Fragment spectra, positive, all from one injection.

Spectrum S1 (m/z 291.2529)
MAJOR (30-100%): 89.062	151.096 [C6H15O4+]
MODERATE (5-30%): 85.104	133.085	152.099	233.160	287.935	291.254 [C16H35O4+ (precursor)]
MINOR (0-5%): 107.084	137.962	141.004	146.104	210.888
-> C16H35O4+; most likely C16H34O4 as [M+H]+. No structure assigned. This scan alone may not settle the call. Eluted at 5.8 min.
Candidates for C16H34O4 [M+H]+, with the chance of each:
  24% 2-[2-(2-decoxyethoxy)ethoxy]ethanol, CCCCCCCCCCOCCOCCOCCO
  76% not listed

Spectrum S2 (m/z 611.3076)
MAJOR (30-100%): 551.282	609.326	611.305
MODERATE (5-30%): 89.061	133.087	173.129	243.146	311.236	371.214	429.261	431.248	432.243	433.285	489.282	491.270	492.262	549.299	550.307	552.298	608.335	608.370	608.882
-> Tentative composition C29H48NaO12+. This scan alone may not settle the call. Eluted at 5.8 min.

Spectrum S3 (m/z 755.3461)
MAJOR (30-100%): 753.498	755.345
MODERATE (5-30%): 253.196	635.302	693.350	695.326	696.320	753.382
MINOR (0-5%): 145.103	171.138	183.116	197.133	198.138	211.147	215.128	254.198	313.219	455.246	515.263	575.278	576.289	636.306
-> Tentative composition C35H56NaO16+. This ion alone may not settle the call. Eluted at 5.9 min.

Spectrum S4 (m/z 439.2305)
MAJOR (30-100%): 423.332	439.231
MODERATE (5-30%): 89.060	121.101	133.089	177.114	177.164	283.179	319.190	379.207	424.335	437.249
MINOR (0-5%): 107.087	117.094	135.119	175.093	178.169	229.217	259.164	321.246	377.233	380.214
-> Tentative composition C21H36NaO8+. This scan alone may not settle the call. Eluted at 5.9 min.

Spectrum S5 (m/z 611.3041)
MAJOR (30-100%): 611.304 [C29H48NaO12+ (precursor)]
MODERATE (5-30%): 229.195 [C17H25+]	371.217 [C21H32NaO4+]	431.241 [C23H36NaO6+]	491.263	551.285	552.284	609.325
MINOR (0-5%): 119.085 [C9H11+]	121.101 [C9H13+]	133.096	135.117 [C10H15+]	145.103	147.117 [C11H15+]	159.117 [C12H15+]	173.133	369.240 [C22H34NaO3+]	489.285 [C28H41O7+]	492.268	549.308	553.280	608.309
-> Tentative composition C29H48NaO12+. This scan alone may not settle the call. Eluted at 5.9 min.

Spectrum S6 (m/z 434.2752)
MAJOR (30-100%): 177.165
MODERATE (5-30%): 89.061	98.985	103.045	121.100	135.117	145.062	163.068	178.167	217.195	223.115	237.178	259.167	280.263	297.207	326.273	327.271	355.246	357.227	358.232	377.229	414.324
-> C21H40NO8+; most likely C21H36O8 as [M+NH4]+. No structure assigned. Eluted at 5.9 min.

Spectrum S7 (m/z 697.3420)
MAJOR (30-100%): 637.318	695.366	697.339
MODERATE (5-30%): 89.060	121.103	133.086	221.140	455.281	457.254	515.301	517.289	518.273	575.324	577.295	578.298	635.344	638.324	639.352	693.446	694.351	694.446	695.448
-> Tentative composition C33H54NaO14+. This scan alone may not settle the call. Eluted at 5.9 min.

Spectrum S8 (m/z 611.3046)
MAJOR (30-100%): 611.304 [C29H48NaO12+ (precursor)]
MODERATE (5-30%): 229.193	371.222	431.240 [C23H36NaO6+]	491.261	492.264	551.282 [C27H44NaO10+ (loss of C2H4O2)]	552.285	609.326
MINOR (0-5%): 89.061	133.088	133.104	135.118	145.103	147.117 [C11H15+]	173.132 [C13H17+]	177.113	187.147 [C14H19+]	429.257	432.243	489.287	549.300 [C28H46NaO9+ (loss of CH2O3)]
-> Tentative composition C29H48NaO12+. This scan alone may not settle the call. Eluted at 5.9 min.

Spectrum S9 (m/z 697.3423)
MAJOR (30-100%): 695.363	697.341 [C33H54NaO14+ (precursor)]
MODERATE (5-30%): 124.083	131.086 [C10H11+]	133.086	155.099	177.112	397.243 [C18H37O9+]	455.275 [C26H40NaO5+]	457.257 [C25H38NaO6+]	515.314	517.286 [C22H45O13+]	575.319	577.299	578.305	635.337 [C32H52NaO11+ (loss of CH2O3)]	636.345 [C32H53NaO11+•]	637.321	638.325	693.445	694.441	695.445
-> Tentative composition C33H54NaO14+. This scan alone may not settle the call. Eluted at 5.9 min.

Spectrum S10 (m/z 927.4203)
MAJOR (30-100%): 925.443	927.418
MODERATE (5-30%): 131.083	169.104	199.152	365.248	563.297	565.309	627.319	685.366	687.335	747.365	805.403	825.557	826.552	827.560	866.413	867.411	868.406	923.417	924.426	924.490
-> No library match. No confident formula. Eluted at 5.9 min.

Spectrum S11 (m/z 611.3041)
MAJOR (30-100%): 611.304 [C29H48NaO12+ (precursor)]
MODERATE (5-30%): 229.196	371.220 [C21H32NaO4+]	431.241 [C23H36NaO6+]	491.262	551.283	552.285	609.325
MINOR (0-5%): 89.059 [C4H9O2+]	95.084 [C7H11+]	117.071	119.085 [C9H11+]	133.088	133.100	177.115	230.200	372.222	432.248 [C23H37NaO6+•]	489.286 [C28H41O7+]	492.263	549.306 [C28H46NaO9+ (loss of CH2O3)]	608.316
-> Tentative composition C29H48NaO12+. This scan alone may not settle the call. Eluted at 6.0 min.

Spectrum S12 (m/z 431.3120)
MAJOR (30-100%): 145.062	326.268 [C19H36NO3+]	413.299 [C22H41N2O5+ (loss of H2O)]
MODERATE (5-30%): 106.050 [C3H8NO3+]	116.035	121.102	163.072	177.163 [C13H21+]	233.226 [C17H29+]	251.238	280.264 [C18H34NO+]	298.275	327.272	414.301	429.282	431.311 [C22H43N2O6+ (precursor)]
MINOR (0-5%): 135.117 [C10H15+]	146.063	149.130	252.238	308.260	396.300
-> Tentative composition C22H43N2O6+. This scan alone may not settle the call. Eluted at 6.0 min.

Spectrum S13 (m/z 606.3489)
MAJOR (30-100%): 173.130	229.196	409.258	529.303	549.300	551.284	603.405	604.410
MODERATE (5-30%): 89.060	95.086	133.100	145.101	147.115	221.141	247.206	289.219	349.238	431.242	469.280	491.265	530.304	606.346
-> Tentative composition C29H52NO12+. This scan alone may not settle the call. Eluted at 6.0 min.

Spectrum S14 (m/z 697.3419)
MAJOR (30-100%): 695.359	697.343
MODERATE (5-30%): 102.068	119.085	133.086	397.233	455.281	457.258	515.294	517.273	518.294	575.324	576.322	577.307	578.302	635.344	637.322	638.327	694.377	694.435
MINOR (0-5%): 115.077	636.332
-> Tentative composition C33H54NaO14+. This scan alone may not settle the call. Eluted at 6.0 min.

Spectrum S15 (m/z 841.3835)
MAJOR (30-100%): 841.384 [C41H54N8NaO10+ (precursor)]
MODERATE (5-30%): 279.212	339.232	502.293	601.297	721.343	779.383 [C40H52N8NaO7+ (loss of CH2O3)]	781.362 [C39H50N8NaO8+ (loss of C2H4O2)]	782.367	839.404
MINOR (0-5%): 121.103	145.106	159.118	167.086 [C13H11+]	223.149 [C17H19+]	280.216	459.249	661.317	722.339	783.368	837.394	838.514
-> Tentative composition C41H54N8NaO10+. This scan alone may not settle the call. Eluted at 6.0 min.

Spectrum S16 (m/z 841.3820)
MAJOR (30-100%): 841.385 [C41H54N8NaO10+ (precursor)]
MODERATE (5-30%): 279.210 [C21H27+]	339.230	502.292	541.283	599.318	721.339	779.387 [C40H52N8NaO7+ (loss of CH2O3)]	781.360 [C39H50N8NaO8+ (loss of C2H4O2)]	782.363	839.401
MINOR (0-5%): 145.101 [C11H13+]	171.117 [C13H15+]	181.102	280.215	340.231	421.235	459.242	601.298	661.315	722.346	783.360
-> Tentative composition C41H54N8NaO10+. This scan alone may not settle the call. Eluted at 6.0 min.

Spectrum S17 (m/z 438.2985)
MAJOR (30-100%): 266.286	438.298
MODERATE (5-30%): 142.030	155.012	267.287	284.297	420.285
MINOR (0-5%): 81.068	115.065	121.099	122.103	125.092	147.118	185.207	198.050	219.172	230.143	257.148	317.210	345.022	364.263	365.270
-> The ion is C21H45NO6P+. This scan alone may not settle the call. Eluted at 6.0 min.

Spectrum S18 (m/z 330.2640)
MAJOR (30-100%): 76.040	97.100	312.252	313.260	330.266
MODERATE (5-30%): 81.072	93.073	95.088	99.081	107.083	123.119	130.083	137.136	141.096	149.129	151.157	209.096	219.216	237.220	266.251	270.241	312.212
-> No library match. No confident formula. Losses from the precursor: H2O to 312.252, C2H4O2 to 270.241. By mass alone: 99.081 C6H11O+. Eluted at 6.0 min.

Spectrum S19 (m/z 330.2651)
MAJOR (30-100%): 76.039 [C2H6NO2+]	312.253 [C18H34NO3+ (loss of H2O)]	330.261 [C18H36NO4+ (precursor)]
MODERATE (5-30%): 81.074	83.087	84.090	97.099	121.101 [C9H13+]	123.120	126.139	163.149	209.094	219.211 [C16H27+]	227.203	237.221 [C16H29O+ (loss of C2H7NO3)]	238.221	313.254	328.271
MINOR (0-5%): 111.116 [C8H15+]	125.099	165.013	276.153
-> Tentatively 3-hydroxyhexadecanoyl glycine, CCCCCCCCCCCCCC(O)CC(=O)NCC(=O)O or a related isomer (C18H35NO4, [M+H]+). This scan alone may not settle the call. Eluted at 6.0 min.
Candidates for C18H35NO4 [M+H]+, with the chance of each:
  13% 3-hydroxyhexadecanoyl glycine, CCCCCCCCCCCCCC(O)CC(=O)NCC(=O)O
  87% not listed

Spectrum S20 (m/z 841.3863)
MAJOR (30-100%): 839.406	841.383 [C41H54N8NaO10+ (precursor)]
MODERATE (5-30%): 197.132 [C15H17+]	223.150 [C6H19N6O3+]	279.212 [C10H27N6O3+]	339.231 [C23H31O2+]	502.286	601.308	719.354	721.332	779.392	781.368 [C41H49N8O8+ (loss of H5NaO2)]	782.360 [C40H51N6NaO9+•]
MINOR (0-5%): 131.071	147.116 [C11H15+]	157.104	185.133	209.136	297.228	783.370 [C40H52N6NaO9+ (loss of CH2N2O)]	838.007	839.474
-> Tentative composition C41H54N8NaO10+. This scan alone may not settle the call. Eluted at 6.0 min.

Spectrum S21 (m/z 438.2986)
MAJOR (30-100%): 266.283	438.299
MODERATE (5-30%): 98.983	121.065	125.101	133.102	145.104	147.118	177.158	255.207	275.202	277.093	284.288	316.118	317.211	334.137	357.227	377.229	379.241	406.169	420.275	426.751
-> The ion is C21H45NO6P+. This scan alone may not settle the call. Eluted at 6.0 min.

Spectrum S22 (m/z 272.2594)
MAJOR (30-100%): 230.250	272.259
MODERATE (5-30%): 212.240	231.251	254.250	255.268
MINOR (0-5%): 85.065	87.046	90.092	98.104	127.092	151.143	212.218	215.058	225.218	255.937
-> The ion is C16H34NO2+. This scan alone may not settle the call. Eluted at 6.0 min.

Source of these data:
Sample origin: Homo sapiens
Mass spectrometer: maXis
Study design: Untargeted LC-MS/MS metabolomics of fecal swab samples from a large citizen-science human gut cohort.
Material: feces
Extract: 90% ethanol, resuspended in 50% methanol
Data set: AmericanGut3K dataset
